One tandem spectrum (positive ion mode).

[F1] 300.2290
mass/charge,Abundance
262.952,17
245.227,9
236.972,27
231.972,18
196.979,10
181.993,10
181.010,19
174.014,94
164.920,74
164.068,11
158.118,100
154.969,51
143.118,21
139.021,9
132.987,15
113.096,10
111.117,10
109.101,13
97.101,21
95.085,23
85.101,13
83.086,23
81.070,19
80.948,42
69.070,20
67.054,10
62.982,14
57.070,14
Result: By mass alone: 158.118 C8H16NO2+, 143.118 C7H15N2O+, 113.096 C7H13O+, 111.117 C8H15+, 109.101 C8H13+, 97.101 C7H13+, 95.085 C7H11+, 85.101 C6H13+, 83.086 C6H11+, 81.070 C6H9+, 69.070 C5H9+, 67.054 C5H7+, 57.070 C4H9+. Retention time: 0.5 min.

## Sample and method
Species: Baboon
Instrument: Q Exactive
Study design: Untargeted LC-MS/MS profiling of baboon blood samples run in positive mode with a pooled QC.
Preparation in this study: Polar C18 column, positive polarity, Q Exactive Plus, data-dependent MS2.
Method: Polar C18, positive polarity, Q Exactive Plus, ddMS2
Material: blood
Data set: UTEP Baboon Blood Polar-C18 Positive-Polarity QExactivePlus ddMS2
Accession: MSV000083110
